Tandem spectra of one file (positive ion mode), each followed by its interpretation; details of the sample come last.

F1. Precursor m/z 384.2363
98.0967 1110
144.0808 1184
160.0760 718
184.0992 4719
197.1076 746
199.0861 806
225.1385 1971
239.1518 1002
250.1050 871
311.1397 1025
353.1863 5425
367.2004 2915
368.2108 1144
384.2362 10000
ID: C23H31N2O3+; most likely C23H30N2O3 as [M+H]+. No structure assigned. What was isolated is the M+1 isotope of that ion. Retention time: 159 s.

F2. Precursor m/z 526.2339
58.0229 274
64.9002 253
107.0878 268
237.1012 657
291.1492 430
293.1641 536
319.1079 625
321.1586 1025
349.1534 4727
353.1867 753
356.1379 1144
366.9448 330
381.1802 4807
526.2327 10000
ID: Formula candidates: C31H32N3O5+, score 0.10. Retention time: 186 s.

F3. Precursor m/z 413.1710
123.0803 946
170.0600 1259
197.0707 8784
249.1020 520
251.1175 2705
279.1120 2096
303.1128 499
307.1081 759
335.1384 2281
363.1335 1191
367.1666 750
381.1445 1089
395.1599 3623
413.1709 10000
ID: Tentative composition C22H25N2O6+. This scan alone may not settle the call. Retention time: 166 s.
Peak formulas, by exact mass: 123.0803 = C8H11O+; 170.0600 = C11H8NO+; 197.0707 = C12H9N2O+; 249.1020 = C16H13N2O+; 251.1175 = C16H15N2O+; 279.1120 = C17H15N2O2+; 303.1128 = C19H15N2O2+; 307.1081 = C18H15N2O3+; 335.1384 = C20H19N2O3+; 363.1335 = C21H19N2O4+; 367.1666 = C21H23N2O4+; 381.1445 = C21H21N2O5+; 395.1599 = C22H23N2O5+; 413.1709 = precursor

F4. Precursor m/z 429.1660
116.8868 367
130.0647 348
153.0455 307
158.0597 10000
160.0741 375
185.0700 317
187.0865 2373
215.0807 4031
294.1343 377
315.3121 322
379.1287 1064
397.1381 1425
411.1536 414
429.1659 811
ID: Tentative composition C22H25N2O7+. Retention time: 171 s.
Peak formulas, by exact mass: 158.0597 = C10H8NO+; 187.0865 = C11H11N2O+; 215.0807 = C12H11N2O2+; 379.1287 = C21H19N2O5+; 397.1381 = C21H21N2O6+; 411.1536 = C22H23N2O6+; 429.1659 = precursor

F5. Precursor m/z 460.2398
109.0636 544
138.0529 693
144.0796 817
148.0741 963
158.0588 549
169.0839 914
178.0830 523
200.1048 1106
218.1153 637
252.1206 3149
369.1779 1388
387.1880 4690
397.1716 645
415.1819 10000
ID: Neutral losses: C2H7N to 415.1819, C3H9NO2 to 369.1779. Retention time: 162 s.

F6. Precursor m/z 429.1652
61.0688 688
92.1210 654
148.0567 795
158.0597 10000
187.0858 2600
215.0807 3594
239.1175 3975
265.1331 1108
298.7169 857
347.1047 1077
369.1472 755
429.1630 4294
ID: The ion is C22H25N2O7+. This scan alone may not settle the call. Retention time: 183 s.
Peak formulas, by exact mass: 158.0597 = C10H8NO+; 187.0858 = C11H11N2O+; 215.0807 = C12H11N2O2+; 239.1175 = C15H15N2O+; 265.1331 = C17H17N2O+; 429.1630 = precursor

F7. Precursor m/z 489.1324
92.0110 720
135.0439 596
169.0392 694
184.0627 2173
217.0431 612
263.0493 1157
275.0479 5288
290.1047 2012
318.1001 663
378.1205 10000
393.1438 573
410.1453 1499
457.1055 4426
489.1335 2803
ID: Neutral losses: CH4O to 457.1055. Formula candidates: C23H25N2O8S+, score 0.27. Retention time: 168 s.

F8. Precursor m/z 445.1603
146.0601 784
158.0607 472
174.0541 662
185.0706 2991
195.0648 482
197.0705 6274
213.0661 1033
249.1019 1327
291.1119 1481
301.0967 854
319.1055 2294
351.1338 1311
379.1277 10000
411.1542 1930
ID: Formula candidates: C22H25N2O8+, score 0.47. Retention time: 184 s.

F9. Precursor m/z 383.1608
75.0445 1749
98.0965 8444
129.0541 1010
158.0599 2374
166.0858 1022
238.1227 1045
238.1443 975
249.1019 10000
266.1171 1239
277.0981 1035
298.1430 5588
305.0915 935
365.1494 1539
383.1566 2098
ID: Tentative composition C21H23N2O5+. Retention time: 159 s.
Peak formulas, by exact mass: 75.0445 = C3H7O2+; 98.0965 = C6H12N+; 129.0541 = C6H9O3+; 158.0599 = C10H8NO+; 166.0858 = C9H12NO2+; 238.1227 = C16H16NO+; 249.1019 = C16H13N2O+; 266.1171 = C17H16NO2+; 277.0981 = C17H13N2O2+; 298.1430 = C18H20NO3+; 305.0915 = C18H13N2O3+; 365.1494 = C21H21N2O4+; 383.1566 = precursor

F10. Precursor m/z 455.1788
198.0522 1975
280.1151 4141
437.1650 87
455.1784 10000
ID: Tentative composition C22H28N2NaO7+. Retention time: 167 s.
Peak formulas, by exact mass: 198.0522 = C10H9NNaO2+; 280.1151 = C12H19NNaO5+; 455.1784 = precursor

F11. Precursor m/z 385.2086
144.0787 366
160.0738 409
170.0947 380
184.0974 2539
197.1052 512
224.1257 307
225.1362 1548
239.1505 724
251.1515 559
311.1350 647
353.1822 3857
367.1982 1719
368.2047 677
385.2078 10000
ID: Neutral losses: H2O to 367.1982, CH4O to 353.1822, C6H10O4 to 239.1505. Formula candidates: C17H29N4O6+, score 0.38. Retention time: 162 s.

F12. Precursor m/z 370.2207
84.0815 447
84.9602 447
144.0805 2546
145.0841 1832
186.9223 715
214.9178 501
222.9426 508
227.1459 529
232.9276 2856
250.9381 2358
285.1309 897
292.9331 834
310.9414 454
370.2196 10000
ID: Low-mass fragments fit 144.0805 C10H10N+, 84.0815 C5H10N+. Commonly read as 84.0815 (lysine or pipecolate immonium), though other structures fit. Retention time: 160 s.

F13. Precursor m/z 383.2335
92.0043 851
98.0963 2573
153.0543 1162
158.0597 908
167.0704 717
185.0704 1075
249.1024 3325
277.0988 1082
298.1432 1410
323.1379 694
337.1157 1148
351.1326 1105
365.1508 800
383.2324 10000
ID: The ion is C23H31N2O3+. This scan alone may not settle the call. Retention time: 161 s.

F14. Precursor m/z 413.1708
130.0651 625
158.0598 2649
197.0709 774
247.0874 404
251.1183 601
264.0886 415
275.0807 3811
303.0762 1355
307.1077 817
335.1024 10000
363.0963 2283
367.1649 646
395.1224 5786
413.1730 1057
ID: Tentative composition C22H25N2O6+. Retention time: 170 s.

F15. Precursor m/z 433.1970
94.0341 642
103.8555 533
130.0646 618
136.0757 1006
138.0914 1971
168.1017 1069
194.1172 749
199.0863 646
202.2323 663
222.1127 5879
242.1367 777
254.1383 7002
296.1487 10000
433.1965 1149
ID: Tentative composition C22H29N2O7+. Retention time: 184 s.
Peak formulas, by exact mass: 130.0646 = C9H8N+; 136.0757 = C8H10NO+; 138.0914 = C8H12NO+; 168.1017 = C9H14NO2+; 194.1172 = C11H16NO2+; 199.0863 = C12H11N2O+; 222.1127 = C12H16NO3+; 254.1383 = C13H20NO4+; 296.1487 = C15H22NO5+; 433.1965 = precursor

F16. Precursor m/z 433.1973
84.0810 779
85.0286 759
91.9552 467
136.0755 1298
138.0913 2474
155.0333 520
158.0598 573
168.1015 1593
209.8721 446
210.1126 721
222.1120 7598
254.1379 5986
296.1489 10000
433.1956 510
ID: Tentative composition C22H29N2O7+. Retention time: 181 s.
Peak formulas, by exact mass: 84.0810 = C5H10N+; 85.0286 = C4H5O2+; 136.0755 = C8H10NO+; 138.0913 = C8H12NO+; 155.0333 = C7H7O4+; 158.0598 = C10H8NO+; 168.1015 = C9H14NO2+; 210.1126 = C11H16NO3+; 222.1120 = C12H16NO3+; 254.1379 = C13H20NO4+; 296.1489 = C15H22NO5+; 433.1956 = precursor

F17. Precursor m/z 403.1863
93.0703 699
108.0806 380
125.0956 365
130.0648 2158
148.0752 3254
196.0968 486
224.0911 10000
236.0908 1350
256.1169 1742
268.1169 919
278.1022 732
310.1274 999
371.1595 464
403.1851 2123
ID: C21H27N2O6+; most likely C21H26N2O6 as [M+H]+. No structure assigned. Retention time: 179 s.
Peak formulas, by exact mass: 93.0703 = C7H9+; 130.0648 = C9H8N+; 148.0752 = C9H10NO+; 196.0968 = C10H14NO3+; 224.0911 = C11H14NO4+; 236.0908 = C12H14NO4+; 256.1169 = C12H18NO5+; 268.1169 = C13H18NO5+; 278.1022 = C14H16NO5+; 310.1274 = C15H20NO6+; 371.1595 = C20H23N2O5+; 403.1851 = precursor

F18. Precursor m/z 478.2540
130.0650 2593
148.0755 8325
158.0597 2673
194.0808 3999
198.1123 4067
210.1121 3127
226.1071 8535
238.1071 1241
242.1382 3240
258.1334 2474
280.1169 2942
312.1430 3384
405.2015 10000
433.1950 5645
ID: Tentative composition C24H36N3O7+. Retention time: 169 s.
Peak formulas, by exact mass: 130.0650 = C9H8N+; 148.0755 = C9H10NO+; 158.0597 = C10H8NO+; 194.0808 = C10H12NO3+; 198.1123 = C10H16NO3+; 210.1121 = C11H16NO3+; 226.1071 = C11H16NO4+; 238.1071 = C12H16NO4+; 242.1382 = C12H20NO4+; 258.1334 = C12H20NO5+; 280.1169 = C14H18NO5+; 312.1430 = C15H22NO6+; 405.2015 = C21H29N2O6+; 433.1950 = C22H29N2O7+

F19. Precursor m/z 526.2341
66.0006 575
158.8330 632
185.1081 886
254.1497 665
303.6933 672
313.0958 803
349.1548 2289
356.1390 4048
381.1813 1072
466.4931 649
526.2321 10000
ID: Formula candidates: C31H32N3O5+, score 0.13. Retention time: 196 s.

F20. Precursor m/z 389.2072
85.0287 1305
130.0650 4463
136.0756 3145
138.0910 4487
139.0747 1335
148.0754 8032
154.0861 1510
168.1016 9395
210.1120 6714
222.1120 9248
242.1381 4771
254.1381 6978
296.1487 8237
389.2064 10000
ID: C21H29N2O5+; most likely C21H28N2O5 as [M+H]+. No structure assigned. Retention time: 193 s.
Peak formulas, by exact mass: 85.0287 = C4H5O2+; 130.0650 = C9H8N+; 136.0756 = C8H10NO+; 138.0910 = C8H12NO+; 139.0747 = C8H11O2+; 148.0754 = C9H10NO+; 154.0861 = C8H12NO2+; 168.1016 = C9H14NO2+; 210.1120 = C11H16NO3+; 222.1120 = C12H16NO3+; 242.1381 = C12H20NO4+; 254.1381 = C13H20NO4+; 296.1487 = C15H22NO5+; 389.2064 = precursor

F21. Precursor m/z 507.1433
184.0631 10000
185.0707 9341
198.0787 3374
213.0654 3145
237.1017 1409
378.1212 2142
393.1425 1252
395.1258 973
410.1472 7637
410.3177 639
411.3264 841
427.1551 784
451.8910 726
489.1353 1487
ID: Formula candidates: C23H27N2O9S+, score 0.22. Retention time: 170 s.

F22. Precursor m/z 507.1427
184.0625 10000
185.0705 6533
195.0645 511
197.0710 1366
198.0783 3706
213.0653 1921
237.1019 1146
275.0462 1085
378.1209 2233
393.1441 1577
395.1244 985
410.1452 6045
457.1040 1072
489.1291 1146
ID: Formula candidates: C23H27N2O9S+, score 0.44. Retention time: 165 s.

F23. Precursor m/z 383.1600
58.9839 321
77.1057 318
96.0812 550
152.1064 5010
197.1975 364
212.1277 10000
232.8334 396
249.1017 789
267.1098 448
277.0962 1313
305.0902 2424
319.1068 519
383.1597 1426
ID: Low-mass fragments fit 96.0812 C6H10N+. Formula candidates: C13H27N4O7S+, score 0.15. Retention time: 173 s.

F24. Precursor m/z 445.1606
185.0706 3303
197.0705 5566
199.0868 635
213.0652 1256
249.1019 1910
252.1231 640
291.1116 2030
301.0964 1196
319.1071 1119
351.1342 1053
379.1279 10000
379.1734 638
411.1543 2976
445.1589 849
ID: Formula candidates: C22H25N2O8+, score 0.68. Top candidate: [M+H]+ of C22H24N2O8. Under C22H25N2O8+: fragment formulas: 379.1279 C21H19N2O5+, 351.1342 C20H19N2O4+, 319.1071 C19H15N2O3+, 301.0964 C19H13N2O2+, 291.1116 C18H15N2O2+, 252.1231 C13H18NO4+, 249.1019 C16H13N2O+, 213.0652 C12H9N2O2+, 199.0868 C12H11N2O+, 197.0705 C12H9N2O+, 185.0706 C11H9N2O+. Retention time: 187 s.

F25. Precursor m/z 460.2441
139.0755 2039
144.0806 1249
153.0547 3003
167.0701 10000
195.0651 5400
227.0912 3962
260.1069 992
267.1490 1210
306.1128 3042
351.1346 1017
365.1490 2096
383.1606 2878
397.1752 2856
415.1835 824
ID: Tentative composition C24H34N3O6+. Retention time: 168 s.
Peak formulas, by exact mass: 139.0755 = C8H11O2+; 144.0806 = C10H10N+; 153.0547 = C8H9O3+; 167.0701 = C9H11O3+; 195.0651 = C10H11O4+; 227.0912 = C11H15O5+; 267.1490 = C17H19N2O+; 365.1490 = C21H21N2O4+; 383.1606 = C21H23N2O5+; 397.1752 = C22H25N2O5+

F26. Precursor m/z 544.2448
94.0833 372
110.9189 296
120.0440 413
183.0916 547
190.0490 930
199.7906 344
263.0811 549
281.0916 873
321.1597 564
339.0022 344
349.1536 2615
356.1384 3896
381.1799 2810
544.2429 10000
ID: Tentative composition C31H34N3O6+. Retention time: 165 s.
Peak formulas, by exact mass: 120.0440 = C7H6NO+; 183.0916 = C12H11N2+; 190.0490 = C10H8NO3+; 263.0811 = C16H11N2O2+; 281.0916 = C16H13N2O3+; 321.1597 = C20H21N2O2+; 349.1536 = C21H21N2O3+; 356.1384 = C22H18N3O2+; 381.1799 = C22H25N2O4+; 544.2429 = precursor

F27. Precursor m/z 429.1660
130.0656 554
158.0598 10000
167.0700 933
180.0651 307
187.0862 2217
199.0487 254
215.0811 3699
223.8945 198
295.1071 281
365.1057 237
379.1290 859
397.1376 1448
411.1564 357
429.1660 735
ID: Tentative composition C22H25N2O7+. Retention time: 169 s.
Peak formulas, by exact mass: 130.0656 = C9H8N+; 158.0598 = C10H8NO+; 167.0700 = C9H11O3+; 187.0862 = C11H11N2O+; 215.0811 = C12H11N2O2+; 379.1290 = C21H19N2O5+; 397.1376 = C21H21N2O6+; 429.1660 = precursor

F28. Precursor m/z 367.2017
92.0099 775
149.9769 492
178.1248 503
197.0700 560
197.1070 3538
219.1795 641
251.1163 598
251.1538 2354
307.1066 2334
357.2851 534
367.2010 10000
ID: Tentative composition C22H27N2O3+. Retention time: 174 s.
Peak formulas, by exact mass: 197.0700 = C12H9N2O+; 197.1070 = C13H13N2+; 251.1538 = C17H19N2+; 367.2010 = precursor

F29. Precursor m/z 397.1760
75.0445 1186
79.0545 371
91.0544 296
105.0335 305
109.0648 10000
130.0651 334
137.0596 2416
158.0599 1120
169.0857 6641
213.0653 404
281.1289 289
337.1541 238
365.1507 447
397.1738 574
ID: C22H25N2O5+; most likely C22H24N2O5 as [M+H]+. No structure assigned. Retention time: 163 s.
Peak formulas, by exact mass: 75.0445 = C3H7O2+; 109.0648 = C7H9O+; 137.0596 = C8H9O2+; 158.0599 = C10H8NO+; 169.0857 = C9H13O3+; 213.0653 = C12H9N2O2+; 365.1507 = C21H21N2O4+; 397.1738 = precursor

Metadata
MS platform: LTQ Orbitrap
Sample: run type: standard; method: positive mode, LTQ Orbitrap; material: pure plant-isolated natural compound
Project: MSMS-Chooser-[PF017811-01]
Accession: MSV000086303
